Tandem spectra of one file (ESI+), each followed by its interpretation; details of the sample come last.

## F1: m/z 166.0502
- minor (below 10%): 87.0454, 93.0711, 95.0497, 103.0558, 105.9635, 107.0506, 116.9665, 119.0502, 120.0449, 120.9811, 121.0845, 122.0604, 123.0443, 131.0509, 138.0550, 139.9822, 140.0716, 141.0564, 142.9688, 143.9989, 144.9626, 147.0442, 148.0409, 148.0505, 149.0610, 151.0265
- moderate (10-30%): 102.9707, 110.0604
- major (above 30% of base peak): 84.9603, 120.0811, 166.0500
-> The ion is C8H8NO3+. A better scan would help confirm this. RT = 1.3 min

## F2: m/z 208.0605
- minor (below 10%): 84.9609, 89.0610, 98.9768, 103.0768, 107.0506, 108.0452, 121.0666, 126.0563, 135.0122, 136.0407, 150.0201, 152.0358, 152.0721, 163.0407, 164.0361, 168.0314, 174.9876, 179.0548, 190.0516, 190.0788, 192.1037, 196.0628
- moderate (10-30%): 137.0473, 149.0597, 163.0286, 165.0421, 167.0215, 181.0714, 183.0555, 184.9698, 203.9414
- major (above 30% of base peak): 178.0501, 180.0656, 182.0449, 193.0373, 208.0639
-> Losses from the precursor: CO to 180.0656, CH2O to 178.0501. Tentative formulas, best first: C10H10NO4+ 0.96. If C10H10NO4+: peaks explained: 182.0449 C8H8NO4+, 180.0656 C9H10NO3+, 178.0501 C9H8NO3+, 149.0597 C9H9O2+, 136.0407 C7H6NO2+. RT = 1.3 min

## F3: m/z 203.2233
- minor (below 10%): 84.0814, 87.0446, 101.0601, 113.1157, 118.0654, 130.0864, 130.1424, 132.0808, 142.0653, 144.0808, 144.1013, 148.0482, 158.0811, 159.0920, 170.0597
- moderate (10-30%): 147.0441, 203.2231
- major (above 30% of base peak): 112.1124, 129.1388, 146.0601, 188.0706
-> Likely Spermine, NCCCNCCCCNCCCN (C10H26N4, [M+H]+). Much of the strong signal is not assigned to this ion. RT = 1.3 min

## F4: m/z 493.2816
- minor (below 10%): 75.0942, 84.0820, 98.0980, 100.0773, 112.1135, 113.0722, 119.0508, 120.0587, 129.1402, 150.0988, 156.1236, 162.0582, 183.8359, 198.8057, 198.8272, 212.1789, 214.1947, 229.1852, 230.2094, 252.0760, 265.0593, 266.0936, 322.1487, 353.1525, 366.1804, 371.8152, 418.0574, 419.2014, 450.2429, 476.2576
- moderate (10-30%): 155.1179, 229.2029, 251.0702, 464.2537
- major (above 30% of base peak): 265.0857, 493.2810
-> [M+H]+ of C28H36N4O4; a weak lead is O=C1C2c3cc(ccc3OC2c2ccc(O)cc2)C2CC(O)=NCCCN1CCCCNCCCN2 or something close to it. Likely class: 2-arylbenzofuran flavonoids. A better scan would help confirm this. Estimated probability 0.51. RT = 1.3 min.
Assigned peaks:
84.0820 = C5H10N+
155.1179 = C8H15N2O+
229.2029 = C11H25N4O+
251.0702 = C16H11O3+
266.0936 = C15H12N3O2+
476.2576 = C28H34N3O4+ loss of NH3
493.2810 = C28H37N4O4+ (precursor)
Structure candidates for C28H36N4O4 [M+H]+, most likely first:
O=C1C2c3cc(ccc3OC2c2ccc(O)cc2)C2CC(O)=NCCCN1CCCCNCCCN2: 0.30
O=C1CC2NCCCCNCCCN(CCCN1)C(=O)C1c3cc2ccc3OC1c1ccc(O)cc1: 0.07
O=C1CC2NCCCNCCCCN(CCCN1)C(=O)C=Cc1ccc(O)c(c1)Oc1ccc2cc1: 0.06
O=C1CC2NCCCNCCCCN(CCCN1)C(=O)C1c3c(cccc32)OC1c1ccc(O)cc1: 0.05
none of these: 0.52

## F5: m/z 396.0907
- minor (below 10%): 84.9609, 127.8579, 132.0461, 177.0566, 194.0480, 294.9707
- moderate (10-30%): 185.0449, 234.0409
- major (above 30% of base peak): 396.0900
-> [M+Na]+ of C15H19NO10; a weak lead is DIMBOA + O-Hex, COc1ccc2c(c1)OC(OC1OC(CO)C(O)C(O)C1O)C(=O)N2O or something close to it. A better scan would help confirm this. Estimated probability 0.63. RT = 1.3 min.
Assigned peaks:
185.0449 = C8H9O5+
234.0409 = C11H8NO5+
396.0900 = C15H19NNaO10+ (precursor)
Structure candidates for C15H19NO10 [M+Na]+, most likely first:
DIMBOA + O-Hex, COc1ccc2c(c1)OC(OC1OC(CO)C(O)C(O)C1O)C(=O)N2O: 0.63
COc1ccc2c(c1)OC(O)C(=O)N2OC1OC(CO)C(O)C(O)C1O: 0.03
none of these: 0.34

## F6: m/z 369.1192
- minor (below 10%): 117.0352, 138.0567, 146.0339, 149.0611, 162.0564, 163.0399, 177.0329, 179.0629, 208.0628
- moderate (10-30%): 178.0585
- major (above 30% of base peak): 145.0285, 177.0547
-> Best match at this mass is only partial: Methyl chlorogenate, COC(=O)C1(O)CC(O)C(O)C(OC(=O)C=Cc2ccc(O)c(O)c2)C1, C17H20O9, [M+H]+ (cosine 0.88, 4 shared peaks). RT = 1.2 min

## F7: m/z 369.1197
- minor (below 10%): 117.0351, 146.0336, 147.0464, 149.0618, 162.0573, 177.0335, 207.0670, 208.0631
- moderate (10-30%): 145.0285, 178.0580
- major (above 30% of base peak): 177.0547
-> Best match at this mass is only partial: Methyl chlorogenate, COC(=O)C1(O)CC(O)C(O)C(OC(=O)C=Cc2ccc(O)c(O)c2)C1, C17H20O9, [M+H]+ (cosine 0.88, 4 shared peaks). RT = 1.3 min

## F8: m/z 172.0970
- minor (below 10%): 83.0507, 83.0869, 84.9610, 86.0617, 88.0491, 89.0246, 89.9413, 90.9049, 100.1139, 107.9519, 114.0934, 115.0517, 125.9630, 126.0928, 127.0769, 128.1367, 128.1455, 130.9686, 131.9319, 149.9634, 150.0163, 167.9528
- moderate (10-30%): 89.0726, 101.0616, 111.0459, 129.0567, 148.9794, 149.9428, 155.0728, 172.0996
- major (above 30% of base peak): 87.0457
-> The ion is C8H14NO3+. A better scan would help confirm this. Much of the strong signal is not assigned to this ion. RT = 1.3 min

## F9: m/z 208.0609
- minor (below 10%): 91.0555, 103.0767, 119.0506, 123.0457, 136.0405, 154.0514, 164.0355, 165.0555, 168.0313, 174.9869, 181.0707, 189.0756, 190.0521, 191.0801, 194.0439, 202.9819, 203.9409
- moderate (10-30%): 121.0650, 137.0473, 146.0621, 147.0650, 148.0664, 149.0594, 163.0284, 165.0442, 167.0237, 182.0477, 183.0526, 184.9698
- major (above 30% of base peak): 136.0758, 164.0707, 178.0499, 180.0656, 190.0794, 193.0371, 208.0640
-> Best ion formula, uncertain: C10H10NO4+. Estimated probability 0.63. RT = 1.2 min.
Assigned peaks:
121.0650 = C8H9O+ loss of C2HNO3
136.0405 = C7H6NO2+ loss of C3H4O2
136.0758 = C8H10NO+ loss of C2O3
137.0473 = C7H7NO2+•
149.0594 = C9H9O2+ loss of CHNO2
164.0355 = C8H6NO3+ loss of C2H4O
164.0707 = C9H10NO2+ loss of CO2
165.0555 = C9H9O3+ loss of HNCO
178.0499 = C9H8NO3+ loss of CH2O
180.0656 = C9H10NO3+ loss of CO
183.0526 = C8H9NO4+•
193.0371 = C9H7NO4+•

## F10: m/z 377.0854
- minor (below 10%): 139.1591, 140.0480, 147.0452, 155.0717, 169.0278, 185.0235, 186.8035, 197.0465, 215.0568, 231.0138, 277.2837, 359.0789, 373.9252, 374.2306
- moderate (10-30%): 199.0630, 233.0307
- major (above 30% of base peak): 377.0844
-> [M+Na]+ of C16H18O9; best candidate, uncertain: Chlorogenic Acid, O=C(C=Cc1ccc(O)c(O)c1)OC1CC(O)(C(=O)O)CC(O)C1O. RT = 1.3 min

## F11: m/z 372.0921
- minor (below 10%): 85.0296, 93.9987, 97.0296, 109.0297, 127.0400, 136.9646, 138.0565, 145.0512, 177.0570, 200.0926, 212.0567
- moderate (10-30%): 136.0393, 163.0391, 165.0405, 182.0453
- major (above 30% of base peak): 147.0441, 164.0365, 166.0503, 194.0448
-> Best ion formula, uncertain: C15H18NO10+. Estimated probability 0.51. RT = 1.3 min.
Assigned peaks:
109.0297 = C6H5O2+
127.0400 = C6H7O3+
136.0393 = C7H6NO2+
147.0441 = C9H7O2+
163.0391 = C9H7O3+
166.0503 = C8H8NO3+
182.0453 = C8H8NO4+
194.0448 = C9H8NO4+
212.0567 = C9H10NO5+

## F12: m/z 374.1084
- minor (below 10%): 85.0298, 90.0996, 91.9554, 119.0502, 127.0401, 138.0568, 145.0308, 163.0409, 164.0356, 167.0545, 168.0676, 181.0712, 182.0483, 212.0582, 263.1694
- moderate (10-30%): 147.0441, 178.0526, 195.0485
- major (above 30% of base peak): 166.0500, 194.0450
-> [M+H]+ of C15H19NO10; a weak lead is DIMBOA + O-Hex, COc1ccc2c(c1)OC(OC1OC(CO)C(O)C(O)C1O)C(=O)N2O or something close to it. A better scan would help confirm this. Estimated probability 0.67. RT = 1.2 min.
Assigned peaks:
147.0441 = C9H7O2+
166.0500 = C8H8NO3+
194.0450 = C9H8NO4+
Structure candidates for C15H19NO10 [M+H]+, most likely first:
DIMBOA + O-Hex, COc1ccc2c(c1)OC(OC1OC(CO)C(O)C(O)C1O)C(=O)N2O: 0.67
COc1ccc2c(c1)OC(O)C(=O)N2OC1OC(CO)C(O)C(O)C1O: 0.05
COc1ccc2c(c1)ON(O)C(=O)C2OC1OC(CO)C(O)C(O)C1O: 0.03
none of these: 0.25

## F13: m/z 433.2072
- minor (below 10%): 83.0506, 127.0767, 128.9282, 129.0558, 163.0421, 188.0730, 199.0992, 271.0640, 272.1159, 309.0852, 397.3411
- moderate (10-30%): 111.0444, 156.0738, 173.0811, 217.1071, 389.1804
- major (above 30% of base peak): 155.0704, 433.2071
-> [M+H]+ of C20H32O10; best candidate, uncertain: 1,4,7,14,17,20-hexaoxacyclohexacosane-8,13,21,26-tetrone, O=C1CCCCC(=O)OCCOCCOC(=O)CCCCC(=O)OCCOCCO1. Estimated probability 0.66. RT = 1.2 min.
Assigned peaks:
111.0444 = C6H7O2+
155.0704 = C8H11O3+
173.0811 = C8H13O4+
217.1071 = C10H17O5+
389.1804 = C18H29O9+ loss of C2H4O
433.2071 = C20H33O10+ (precursor)
Structure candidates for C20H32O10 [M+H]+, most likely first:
1,4,7,14,17,20-hexaoxacyclohexacosane-8,13,21,26-tetrone, O=C1CCCCC(=O)OCCOCCOC(=O)CCCCC(=O)OCCOCCO1: 0.66
none of these: 0.34

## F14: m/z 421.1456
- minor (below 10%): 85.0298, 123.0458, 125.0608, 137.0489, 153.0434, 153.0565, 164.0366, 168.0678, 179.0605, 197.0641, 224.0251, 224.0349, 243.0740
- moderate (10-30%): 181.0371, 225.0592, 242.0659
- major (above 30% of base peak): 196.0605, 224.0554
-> Likely COc1ccc2c(c1OC)OC(OC1OC(CO)C(O)C(O)C1O)C(=O)N2O or a close isomer (C16H21NO11, [M+NH4]+). Estimated probability 0.72. RT = 1.3 min.
Assigned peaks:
181.0371 = C8H7NO4+•
196.0605 = C9H10NO4+
224.0554 = C10H10NO5+
242.0659 = C10H12NO6+
Structure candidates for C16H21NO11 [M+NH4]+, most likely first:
COc1ccc2c(c1OC)OC(OC1OC(CO)C(O)C(O)C1O)C(=O)N2O: 0.72
none of these: 0.28

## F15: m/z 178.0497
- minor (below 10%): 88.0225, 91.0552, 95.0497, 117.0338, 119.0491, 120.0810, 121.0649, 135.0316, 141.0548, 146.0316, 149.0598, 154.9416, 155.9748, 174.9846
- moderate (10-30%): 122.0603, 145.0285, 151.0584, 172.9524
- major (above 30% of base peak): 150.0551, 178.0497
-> Ion C9H8NO3+, likely [M+H]+ of C9H7NO3; structure open. Estimated probability 0.80. RT = 1.2 min.
Assigned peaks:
95.0497 = C6H7O+ loss of C3HNO2
117.0338 = C8H5O+ loss of CH3NO2
119.0491 = C8H7O+ loss of CHNO2
122.0603 = C7H8NO+ loss of C2O2
150.0551 = C8H8NO2+ loss of CO
178.0497 = C9H8NO3+ (precursor)
Structure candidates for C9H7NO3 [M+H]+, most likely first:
5-Methoxyisatin, COc1ccc2c(c1)C(=O)C(=O)N2: 0.18
none of these: 0.82

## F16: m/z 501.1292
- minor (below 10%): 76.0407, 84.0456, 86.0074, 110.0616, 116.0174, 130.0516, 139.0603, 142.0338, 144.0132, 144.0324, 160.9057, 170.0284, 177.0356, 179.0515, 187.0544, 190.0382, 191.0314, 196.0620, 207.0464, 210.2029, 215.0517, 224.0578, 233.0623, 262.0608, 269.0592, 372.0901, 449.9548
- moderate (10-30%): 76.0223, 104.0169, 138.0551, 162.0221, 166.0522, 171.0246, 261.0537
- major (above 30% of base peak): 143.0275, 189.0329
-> Best ion formula, uncertain: C19H25N4O10S+. Estimated probability 0.64. RT = 1.3 min.
Assigned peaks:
76.0223 = C2H6NS+
104.0169 = C3H6NOS+
116.0174 = C4H6NOS+
138.0551 = C7H8NO2+
143.0275 = C5H7N2OS+
162.0221 = C5H8NO3S+
171.0246 = C2H7N2O7+
189.0329 = C6H9N2O3S+

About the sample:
Source: Zea mays
MS platform: Q-Exactive
Run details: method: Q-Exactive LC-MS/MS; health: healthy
Data set: 3D-Maize I
